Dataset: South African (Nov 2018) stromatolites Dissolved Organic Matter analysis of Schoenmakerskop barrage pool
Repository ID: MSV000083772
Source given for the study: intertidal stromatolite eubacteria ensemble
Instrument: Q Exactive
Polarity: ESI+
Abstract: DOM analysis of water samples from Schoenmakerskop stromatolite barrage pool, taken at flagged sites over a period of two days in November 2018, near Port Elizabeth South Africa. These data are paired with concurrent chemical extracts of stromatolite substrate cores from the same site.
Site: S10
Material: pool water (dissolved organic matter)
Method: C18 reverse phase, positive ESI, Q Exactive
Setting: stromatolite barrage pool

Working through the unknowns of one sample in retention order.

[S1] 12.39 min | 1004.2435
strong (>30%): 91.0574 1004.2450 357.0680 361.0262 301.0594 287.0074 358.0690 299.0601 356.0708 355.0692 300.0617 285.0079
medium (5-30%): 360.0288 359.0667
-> Unassigned.

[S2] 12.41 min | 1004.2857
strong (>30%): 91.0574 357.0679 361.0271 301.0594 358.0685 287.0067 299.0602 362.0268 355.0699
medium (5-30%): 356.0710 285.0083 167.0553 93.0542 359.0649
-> Fragments with one fitting formula: 93.0542 C3H9O3+.

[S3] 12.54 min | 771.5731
strong (>30%): 84.0445 [C4H6NO+] 294.2431 [C18H32NO2+] 312.2535 [C18H34NO3+] 148.0603 [C5H10NO4+] 130.0499 [C5H8NO3+]
medium (5-30%): 753.5611 [C42H77N2O9+ (H2O lost)] 168.0654 [C8H10NO3+] 102.0548 [C4H8NO2+] 606.5096 [C37H68NO5+] 330.2640 [C18H36NO4+] 624.5190 [C37H70NO6+] 214.0710 [C9H12NO5+] 771.5827 114.0549 [C5H8NO2+]
-> Likely formula C42H78N2O10 ([M+H]+, ion C42H79N2O10+).

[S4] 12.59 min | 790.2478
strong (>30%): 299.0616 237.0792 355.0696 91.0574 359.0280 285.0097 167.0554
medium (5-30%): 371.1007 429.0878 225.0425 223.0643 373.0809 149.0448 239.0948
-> Reads as siloxane background ion.

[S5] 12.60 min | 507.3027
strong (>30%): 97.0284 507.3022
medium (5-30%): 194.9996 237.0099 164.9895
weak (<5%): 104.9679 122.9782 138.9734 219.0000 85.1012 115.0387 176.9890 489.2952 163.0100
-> Ranked ion formulas (unconfirmed): C22H43N4O9+ (75% of fragment height). Fragments with one fitting formula: 97.0284 C5H5O2+.

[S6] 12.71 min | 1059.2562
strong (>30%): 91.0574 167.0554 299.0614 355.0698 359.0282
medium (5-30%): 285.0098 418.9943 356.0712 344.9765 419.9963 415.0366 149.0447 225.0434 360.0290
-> Reads as siloxane background ion.

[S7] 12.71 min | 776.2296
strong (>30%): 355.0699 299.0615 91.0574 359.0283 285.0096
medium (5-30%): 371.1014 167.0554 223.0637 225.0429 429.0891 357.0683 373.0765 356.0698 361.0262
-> Reads as siloxane background ion.

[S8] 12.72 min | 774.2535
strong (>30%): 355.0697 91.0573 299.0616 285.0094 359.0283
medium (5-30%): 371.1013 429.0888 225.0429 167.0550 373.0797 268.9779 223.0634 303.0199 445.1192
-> Reads as siloxane background ion.

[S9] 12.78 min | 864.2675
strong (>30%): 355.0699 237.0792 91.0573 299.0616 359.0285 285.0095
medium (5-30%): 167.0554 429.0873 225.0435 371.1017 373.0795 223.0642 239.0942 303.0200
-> Reads as siloxane background ion.

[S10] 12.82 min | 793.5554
strong (>30%): 793.5544 [C42H78N2NaO10+ (precursor)]
medium (5-30%): 664.5123 [C37H71NNaO7+] 237.0791 [C15H11NO2+•] 238.0802 646.5038
weak (<5%): 618.5054 [C36H69NNaO5+] 352.2462 [C18H35NNaO4+] 747.5502 [C41H76N2NaO8+ (CH2O2 lost)] 775.5486 628.4958 494.3909 311.0962 386.4772 724.9801
-> Likely formula C42H78N2O10 ([M+Na]+, ion C42H78N2NaO10+). Another ion of the same compound would help confirm this.

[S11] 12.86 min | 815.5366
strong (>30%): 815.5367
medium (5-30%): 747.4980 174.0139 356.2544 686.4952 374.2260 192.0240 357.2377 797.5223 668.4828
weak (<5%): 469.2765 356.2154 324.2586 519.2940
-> Losses from the precursor: C5H7NO3 to 686.4952.

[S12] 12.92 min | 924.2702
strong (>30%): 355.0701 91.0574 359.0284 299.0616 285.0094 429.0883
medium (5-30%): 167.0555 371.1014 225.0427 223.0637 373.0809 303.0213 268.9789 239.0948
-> Reads as siloxane background ion.

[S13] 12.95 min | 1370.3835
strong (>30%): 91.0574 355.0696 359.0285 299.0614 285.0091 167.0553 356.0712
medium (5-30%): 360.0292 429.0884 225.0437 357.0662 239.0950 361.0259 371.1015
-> Reads as siloxane background ion.

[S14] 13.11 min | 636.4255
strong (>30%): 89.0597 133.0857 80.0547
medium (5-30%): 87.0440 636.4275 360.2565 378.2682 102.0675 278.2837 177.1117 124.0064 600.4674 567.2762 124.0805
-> Fragments with one fitting formula: 133.0857 C6H13O3+, 89.0597 C4H9O2+, 87.0440 C4H7O2+. Commonly read as 133.0857 (polyethylene glycol unit), 89.0597 (polyethylene glycol unit), though other structures fit.

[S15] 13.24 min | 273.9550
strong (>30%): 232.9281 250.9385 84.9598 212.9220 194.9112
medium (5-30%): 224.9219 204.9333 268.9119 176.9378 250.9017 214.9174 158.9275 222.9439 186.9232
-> Reads as inorganic or metal-containing ion.
